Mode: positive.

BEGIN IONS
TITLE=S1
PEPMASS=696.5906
95.086 6 C7H11+
109.101 16 C8H13+
135.117 9 C10H15+
147.115 16 C11H15+
149.131 11 C11H17+
161.130 20
163.147 7 C12H19+
175.149 11 C13H19+
184.075 19
189.165 6
203.181 8
215.175 17
219.218 7
229.187 6
233.226 9 C17H29+
243.206 17
247.246 11
273.259 7 C20H33+
287.274 6 C21H35+
293.212 12 C18H29O3+
369.350 100 C27H45+
370.355 33
END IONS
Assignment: Tentative composition C45H78NO4+. Estimated probability 0.53. tR 9.3 min.

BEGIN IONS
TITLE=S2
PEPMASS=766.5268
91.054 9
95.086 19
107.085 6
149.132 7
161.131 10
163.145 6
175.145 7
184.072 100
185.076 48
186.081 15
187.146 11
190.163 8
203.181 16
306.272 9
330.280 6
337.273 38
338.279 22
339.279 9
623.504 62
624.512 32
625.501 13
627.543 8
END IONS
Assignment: Small ions: 95.086 C7H11+, 91.054 C7H7+. Formula: undetermined. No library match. tR 9.4 min.

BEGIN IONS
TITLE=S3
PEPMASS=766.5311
107.082 7
111.081 10 C7H11O+
119.088 7
121.101 8 C9H13+
137.130 8
143.088 9
161.131 10
184.073 82
185.078 29
186.074 9 C8H12NO4+
187.148 6 C14H19+
203.176 19
263.237 16 C18H31O+
306.269 7
337.273 44 C21H37O3+
338.277 19
339.285 10
391.282 10 C24H39O4+
623.504 100
624.507 55 C37H71NO4P+
625.513 12
627.538 11 C41H71O4+
END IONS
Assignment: Tentative composition C43H77NO8P+. Estimated probability 0.66. tR 9.4 min.

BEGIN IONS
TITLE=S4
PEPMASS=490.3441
173.034 5
249.067 5 C13H14O3P+
305.130 38 C17H22O3P+
306.139 5
361.189 100 C21H30O3P+
362.202 18
363.218 5
417.258 24
473.234 5
END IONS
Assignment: Tentative composition C29H49NO3P+. Estimated probability 0.52. tR 9.5 min.
Possible structures for C29H45O3P [M+NH4]+ (probability): CC(C)(C)c1ccc(OP(C)(=O)Oc2ccc(C(C)(C)C)cc2C(C)(C)C)c(C(C)(C)C)c1 (0.24); bis(2,4-ditert-butylphenyl) methyl phosphite, COP(Oc1ccc(C(C)(C)C)cc1C(C)(C)C)Oc1ccc(C(C)(C)C)cc1C(C)(C)C (0.07); not listed (0.69)

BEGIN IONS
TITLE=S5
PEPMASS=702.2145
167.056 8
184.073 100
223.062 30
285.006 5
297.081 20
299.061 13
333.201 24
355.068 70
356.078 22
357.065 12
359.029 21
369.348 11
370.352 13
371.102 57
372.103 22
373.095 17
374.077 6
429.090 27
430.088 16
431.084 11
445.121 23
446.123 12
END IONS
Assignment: Likely siloxane background ion. A better scan would help confirm this. Estimated probability 0.93. tR 9.8 min.

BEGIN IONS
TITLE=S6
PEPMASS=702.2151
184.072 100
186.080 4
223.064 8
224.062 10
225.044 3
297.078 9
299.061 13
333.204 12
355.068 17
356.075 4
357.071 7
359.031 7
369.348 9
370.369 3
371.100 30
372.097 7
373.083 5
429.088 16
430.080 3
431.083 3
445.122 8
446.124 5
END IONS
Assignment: Likely siloxane background ion. A better scan would help confirm this. Estimated probability 0.93. tR 9.8 min.

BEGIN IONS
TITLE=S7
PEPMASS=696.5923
109.100 8 C8H13+
111.119 6
135.116 12 C10H15+
147.115 21
149.127 7
161.131 13 C12H17+
163.147 6 C12H19+
175.152 15
189.165 9 C14H21+
201.166 5
203.179 9 C15H23+
207.207 7
215.178 6 C16H23+
219.210 5 C16H27+
233.225 6 C17H29+
243.213 6
259.247 6
273.257 5 C20H33+
287.274 5 C21H35+
293.212 17 C18H29O3+
369.349 100 C27H45+
370.356 19
END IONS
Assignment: Likely the lipid CE 18:3;O2 (C45H74O4, [M+NH4]+). Estimated probability 0.76. tR 9.9 min.

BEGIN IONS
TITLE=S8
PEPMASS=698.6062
109.100 9 C8H13+
119.085 8 C9H11+
135.115 10 C10H15+
147.118 28 C11H15+
150.144 9
159.126 9
161.133 16 C12H17+
162.133 7
175.145 18
184.074 19
193.196 19 C14H25+
203.183 12
206.198 7
215.179 8 C16H23+
219.220 8
271.238 8
287.276 8
299.056 10
333.198 18
369.348 100 C27H45+
370.357 20
371.354 7
END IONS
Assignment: A weak lead: CE 18:2;O2, C45H76O4, [M+NH4]+. Estimated probability 0.62. tR 10.1 min.

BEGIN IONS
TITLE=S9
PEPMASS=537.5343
203.932 3
220.934 3
254.243 3
281.294 18 C18H37N2+
282.279 100 C18H36NO+
283.237 2
283.280 20
284.282 3
299.304 19 C18H39N2O+
300.308 9
END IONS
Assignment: [M+H]+ of C34H68N2O2; a weak lead is N-[2-(hexadecanoylamino)ethyl]hexadecanamide, CCCCCCCCCCCCCCCC(=O)NCCNC(=O)CCCCCCCCCCCCCCC or something close to it. Class: Fatty Acyls. Estimated probability 0.68. tR 10.2 min.
Possible structures for C34H68N2O2 [M+H]+ (probability): N-[2-(hexadecanoylamino)ethyl]hexadecanamide, CCCCCCCCCCCCCCCC(=O)NCCNC(=O)CCCCCCCCCCCCCCC (0.68); not listed (0.32)

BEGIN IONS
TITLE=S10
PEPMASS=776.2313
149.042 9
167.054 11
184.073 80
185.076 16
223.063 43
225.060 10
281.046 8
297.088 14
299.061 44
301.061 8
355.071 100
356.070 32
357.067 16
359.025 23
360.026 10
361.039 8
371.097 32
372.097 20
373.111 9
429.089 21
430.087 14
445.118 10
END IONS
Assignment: Likely siloxane background ion. Estimated probability 0.95. tR 10.2 min.

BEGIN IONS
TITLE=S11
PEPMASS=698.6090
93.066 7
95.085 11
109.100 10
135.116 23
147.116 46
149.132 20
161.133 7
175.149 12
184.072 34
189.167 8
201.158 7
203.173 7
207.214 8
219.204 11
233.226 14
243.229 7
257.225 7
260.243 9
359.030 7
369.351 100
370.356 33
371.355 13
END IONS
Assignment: Small ions: 149.132 C11H17+, 147.116 C11H15+. Formula: undetermined. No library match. tR 10.2 min.

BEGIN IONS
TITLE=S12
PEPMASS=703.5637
137.123 3
145.048 6
173.145 8
177.162 6
184.074 27
216.145 4
223.046 3
225.075 3
252.264 4
264.271 24
265.263 4
333.200 13 C18H30NaO4+
335.119 4
335.217 100 C18H32NaO4+
336.224 18
369.356 6
370.340 8
371.358 4
383.329 3
607.443 4
701.540 8
703.562 43 C45H76NaO4+ precursor
END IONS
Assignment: Likely the lipid CE 18:2;O2 (C45H76O4, [M+Na]+). A better scan would help confirm this. Estimated probability 0.71. tR 10.7 min.

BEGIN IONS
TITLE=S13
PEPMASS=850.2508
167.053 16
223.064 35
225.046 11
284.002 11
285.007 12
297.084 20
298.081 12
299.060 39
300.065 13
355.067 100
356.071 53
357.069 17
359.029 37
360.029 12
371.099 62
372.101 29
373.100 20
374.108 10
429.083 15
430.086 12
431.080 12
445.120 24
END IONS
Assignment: Likely siloxane background ion. Estimated probability 0.95. tR 10.7 min.

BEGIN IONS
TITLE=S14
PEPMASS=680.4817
105.073 6
177.125 6
383.134 6
439.202 13 C26H32O4P+
495.211 16
495.265 100 C30H40O4P+
496.222 5
496.273 18
497.267 8
551.327 81 C34H48O4P+
552.333 31
553.339 10
607.342 6
607.394 67 C38H56O4P+ (loss of C4H11N)
608.391 50
609.416 5
663.463 38
664.457 25
665.453 6
END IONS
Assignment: Likely Tris(2,4-di-tert-butylphenyl)phosphate, CC(C)(C)c1ccc(OP(=O)(Oc2ccc(C(C)(C)C)cc2C(C)(C)C)Oc2ccc(C(C)(C)C)cc2C(C)(C)C)c(C(C)(C)C)c1 (C42H63O4P, [M+NH4]+). Class: Organic phosphoric acids and derivatives. Estimated probability 0.80. tR 11.8 min.
Possible structures for C42H63O4P [M+NH4]+ (probability): Tris(2,4-di-tert-butylphenyl)phosphate, CC(C)(C)c1ccc(OP(=O)(Oc2ccc(C(C)(C)C)cc2C(C)(C)C)Oc2ccc(C(C)(C)C)cc2C(C)(C)C)c(C(C)(C)C)c1 (0.80); not listed (0.20)

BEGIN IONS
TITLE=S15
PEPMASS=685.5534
109.103 3
213.144 3
316.197 3
317.152 4
317.207 100 C18H30NaO3+
318.212 29
319.225 3
685.554 32 C45H74NaO3+ precursor
END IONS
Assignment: C45H74NaO3+; most likely C45H74O3 as [M+Na]+. No structure assigned. Class: Steroids and steroid derivatives. Estimated probability 0.82. tR 12.3 min.

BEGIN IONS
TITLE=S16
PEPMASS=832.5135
109.101 10 C8H13+
117.067 8
119.072 12
120.091 10
145.098 10
171.110 9
184.074 59
201.156 7
203.176 11
207.997 44
287.236 8 C20H31O+
337.283 8 C18H42O3P+
361.274 49 C23H37O3+
362.278 14
415.295 8 C23H44O4P+
647.502 100
648.507 47
649.505 18
650.604 8
658.610 6
829.535 6
829.592 8
END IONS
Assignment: Likely the lipid PS 40:8 (C46H74NO10P, [M+H]+). Estimated probability 0.76. tR 13.2 min.

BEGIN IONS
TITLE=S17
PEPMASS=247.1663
83.061 2
107.059 14 C6H7N2+
108.065 4
124.064 4
124.086 100 C6H10N3+
125.089 8
136.091 2
138.103 2
148.086 30 C8H10N3+ (loss of C4H9N3)
149.945 2
165.116 2
167.859 2
206.144 3
END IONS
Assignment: Tentative composition C12H19N6+. Estimated probability 0.74. tR 13.3 min.

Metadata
Species: Mus musculus
Mass spectrometer: maXis
Study design: Blood samples from antibiotic-treated mice were profiled by mass spectrometry.
Method: maXis qTOF
Material: blood
Dataset: Antibiotic Mice blood 2.11.19
Tags: antibiotics
Repository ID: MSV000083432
